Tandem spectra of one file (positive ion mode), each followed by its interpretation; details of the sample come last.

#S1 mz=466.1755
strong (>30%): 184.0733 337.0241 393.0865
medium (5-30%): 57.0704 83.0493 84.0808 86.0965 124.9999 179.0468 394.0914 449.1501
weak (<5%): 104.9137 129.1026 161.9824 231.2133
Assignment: Precursor loses NH3 to 449.1501. Low-mass fragments fit 86.0965 C5H12N+, 84.0808 C5H10N+, 83.0493 C5H7O+, 57.0704 C4H9+. tR 6.0 min.

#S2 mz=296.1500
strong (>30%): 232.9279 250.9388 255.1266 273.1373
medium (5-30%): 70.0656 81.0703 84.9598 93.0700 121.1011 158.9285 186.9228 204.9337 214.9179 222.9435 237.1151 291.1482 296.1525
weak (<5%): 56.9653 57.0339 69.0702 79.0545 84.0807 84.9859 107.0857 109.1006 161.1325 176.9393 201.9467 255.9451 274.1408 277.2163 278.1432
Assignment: Low-mass fragments fit 121.1011 C9H13+, 93.0700 C7H9+, 81.0703 C6H9+, 70.0656 C4H8N+. tR 5.7 min.

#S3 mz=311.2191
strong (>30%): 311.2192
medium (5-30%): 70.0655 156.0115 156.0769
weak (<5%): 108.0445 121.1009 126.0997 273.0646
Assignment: Low-mass fragments fit 156.0769 C6H10N3O2+, 108.0445 C6H6NO+, 70.0655 C4H8N+. tR 5.6 min.

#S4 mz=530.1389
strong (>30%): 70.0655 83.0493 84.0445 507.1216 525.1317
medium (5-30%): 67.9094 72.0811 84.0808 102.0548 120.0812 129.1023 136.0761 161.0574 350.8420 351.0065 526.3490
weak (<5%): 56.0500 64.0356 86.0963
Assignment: Low-mass fragments fit 136.0761 C8H10NO+, 129.1023 C6H13N2O+, 120.0812 C8H10N+, 102.0548 C4H8NO2+, 84.0808 C5H10N+, 84.0445 C4H6NO+, 83.0493 C5H7O+, 72.0811 C4H10N+, 70.0655 C4H8N+. tR 6.0 min.

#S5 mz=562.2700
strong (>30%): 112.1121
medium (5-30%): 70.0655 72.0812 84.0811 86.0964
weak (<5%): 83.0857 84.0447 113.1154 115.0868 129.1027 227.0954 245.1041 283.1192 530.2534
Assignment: Low-mass fragments fit 112.1121 C7H14N+, 86.0964 C5H12N+, 84.0811 C5H10N+, 72.0812 C4H10N+, 70.0655 C4H8N+. Ranked ion formulas (unconfirmed): C35H36N3O4+ 0.31. tR 6.0 min.

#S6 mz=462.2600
strong (>30%): 104.1069 [C5H14NO+] 403.1855 [C17H33NaO7P+ loss of C3H9N]
medium (5-30%): 86.0966 [C5H12N+] 146.9815 [C2H5NaO4P+] 257.2114 [C15H29O3+] 462.2567 [precursor]
weak (<5%): 70.0655 184.0748 404.1877
Assignment: Likely the lipid LPC 12:0 (C20H42NO7P, [M+Na]+). Confidence 0.74. tR 6.0 min.

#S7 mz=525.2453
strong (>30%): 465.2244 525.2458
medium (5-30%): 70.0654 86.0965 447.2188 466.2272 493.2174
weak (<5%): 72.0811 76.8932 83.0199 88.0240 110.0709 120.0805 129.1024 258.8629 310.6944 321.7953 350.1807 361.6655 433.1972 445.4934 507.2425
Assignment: Precursor loses C2H4O2 to 465.2244. Low-mass fragments fit 129.1024 C6H13N2O+, 120.0805 C8H10N+, 110.0709 C5H8N3+, 86.0965 C5H12N+, 72.0811 C4H10N+, 70.0654 C4H8N+. tR 5.9 min.

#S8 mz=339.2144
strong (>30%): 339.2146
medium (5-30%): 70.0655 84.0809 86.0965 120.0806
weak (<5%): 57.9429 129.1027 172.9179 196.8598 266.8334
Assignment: Low-mass fragments fit 129.1027 C6H13N2O+, 120.0806 C8H10N+, 86.0965 C5H12N+, 84.0809 C5H10N+, 70.0655 C4H8N+. Ranked ion formulas (unconfirmed): C15H27N6O3+ 0.23. tR 5.9 min.

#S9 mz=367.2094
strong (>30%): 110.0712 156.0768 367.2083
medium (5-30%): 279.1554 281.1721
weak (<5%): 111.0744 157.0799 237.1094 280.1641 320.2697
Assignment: Low-mass fragments fit 156.0768 C6H10N3O2+, 110.0712 C5H8N3+. Ranked ion formulas (unconfirmed): C16H27N6O4+ 0.19. tR 6.0 min.

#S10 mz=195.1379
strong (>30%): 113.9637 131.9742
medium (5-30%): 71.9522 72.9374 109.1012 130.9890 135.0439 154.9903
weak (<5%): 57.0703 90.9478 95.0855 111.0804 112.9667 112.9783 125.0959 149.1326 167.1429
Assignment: Likely formula C12H18O2 ([M+H]+, ion C12H19O2+). Some main peaks are unassigned, so the spectrum may be mixed. tR 5.9 min.

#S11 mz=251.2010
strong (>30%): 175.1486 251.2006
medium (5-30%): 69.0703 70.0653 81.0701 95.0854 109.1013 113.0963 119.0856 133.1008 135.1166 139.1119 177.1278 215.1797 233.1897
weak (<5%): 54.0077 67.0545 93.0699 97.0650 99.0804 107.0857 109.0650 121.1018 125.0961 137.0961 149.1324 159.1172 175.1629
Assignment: Precursor loses H2O to 233.1897, 2 H2O to 215.1797. Low-mass fragments fit 149.1324 C11H17+, 139.1119 C9H15O+, 137.0961 C9H13O+, 135.1166 C10H15+, 133.1008 C10H13+, 125.0961 C8H13O+, 121.1018 C9H13+, 119.0856 C9H11+, 113.0963 C7H13O+, 109.1013 C8H13+, 109.0650 C7H9O+, 107.0857 C8H11+, 99.0804 C6H11O+, 97.0650 C6H9O+, 95.0854 C7H11+, 93.0699 C7H9+, 81.0701 C6H9+, 69.0703 C5H9+, 67.0545 C5H7+. tR 5.6 min.

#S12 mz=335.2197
strong (>30%): 335.2195 [precursor]
medium (5-30%): 317.2097 [C18H30NaO3+ loss of H2O]
weak (<5%): 70.0654 83.0902 87.0444 [C4H7O2+] 117.8355 121.1520 229.8587
Assignment: Best ion formula, uncertain: C18H32NaO4+. Confidence 0.71. tR 5.8 min.

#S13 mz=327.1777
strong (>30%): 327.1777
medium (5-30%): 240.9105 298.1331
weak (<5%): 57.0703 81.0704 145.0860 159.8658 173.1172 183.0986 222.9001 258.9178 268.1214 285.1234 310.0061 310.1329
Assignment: Low-mass fragments fit 173.1172 C9H17O3+, 145.0860 C7H13O3+, 81.0704 C6H9+, 57.0703 C4H9+. tR 6.0 min.

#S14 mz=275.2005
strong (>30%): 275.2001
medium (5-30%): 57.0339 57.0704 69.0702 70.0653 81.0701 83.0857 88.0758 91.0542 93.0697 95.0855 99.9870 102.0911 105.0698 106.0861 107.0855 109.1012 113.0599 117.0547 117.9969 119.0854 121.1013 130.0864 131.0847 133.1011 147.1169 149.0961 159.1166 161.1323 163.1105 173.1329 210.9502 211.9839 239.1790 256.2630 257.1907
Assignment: Precursor loses H2O to 257.1907, 2 H2O to 239.1790. Low-mass fragments fit 173.1329 C13H17+, 161.1323 C12H17+, 159.1166 C12H15+, 149.0961 C10H13O+, 147.1169 C11H15+, 133.1011 C10H13+, 121.1013 C9H13+, 119.0854 C9H11+, 113.0599 C6H9O2+, 109.1012 C8H13+, 107.0855 C8H11+, 105.0698 C8H9+, 95.0855 C7H11+, 93.0697 C7H9+, 91.0542 C7H7+, 83.0857 C6H11+, 81.0701 C6H9+, 70.0653 C4H8N+, 69.0702 C5H9+, 57.0704 C4H9+, 57.0339 C3H5O+. tR 6.1 min.

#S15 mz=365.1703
strong (>30%): 126.0525 146.9817 [C2H5NaO4P+] 265.0811 [C8H19NaO6P+] 307.2712 365.1693 [precursor]
medium (5-30%): 164.9928 [C2H7NaO5P+] 240.2322 247.0705 [C8H17NaO5P+] 262.2136 273.1880
weak (<5%): 55.0546 57.0703 69.0701 [C5H9+] 70.0652 81.0698 [C6H9+] 83.0856 [C6H11+] 95.0855 [C7H11+] 97.1007 110.0715 121.1009 141.0885 [C6H14NaO2+] 188.2373 203.0446 [C6H13NaO4P+] 206.9293 214.8965 221.0549 [C6H15NaO5P+] 224.9398 226.7827 248.0730 266.0834 271.1516 274.1901 321.1439 [C12H27NaO6P+ loss of C2H4O] 347.2301
Assignment: [M+Na]+ of C14H31O7P; best candidate, uncertain: bis(2-butoxyethyl) 2-hydroxyethyl phosphate, CCCCOCCOP(=O)(OCCO)OCCOCCCC. Class: Organic phosphoric acids and derivatives. Confidence 0.68. tR 5.8 min.
Ranked candidates for C14H31O7P [M+Na]+: bis(2-butoxyethyl) 2-hydroxyethyl phosphate, CCCCOCCOP(=O)(OCCO)OCCOCCCC 0.68; none of these 0.32

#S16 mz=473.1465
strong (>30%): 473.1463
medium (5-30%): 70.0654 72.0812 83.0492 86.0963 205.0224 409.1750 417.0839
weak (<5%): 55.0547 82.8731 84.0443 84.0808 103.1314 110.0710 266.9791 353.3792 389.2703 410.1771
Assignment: Precursor loses C4H8 to 417.0839. Low-mass fragments fit 110.0710 C5H8N3+, 86.0963 C5H12N+, 84.0808 C5H10N+, 84.0443 C4H6NO+, 83.0492 C5H7O+, 72.0812 C4H10N+, 70.0654 C4H8N+, 55.0547 C4H7+. tR 5.8 min.

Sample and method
Sample origin: Escherichia coli
Acquired on: Q Exactive
Preparation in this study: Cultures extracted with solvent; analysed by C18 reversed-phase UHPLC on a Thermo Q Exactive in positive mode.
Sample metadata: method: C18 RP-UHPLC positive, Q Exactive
Data set: cheese cultures - Jan 2018
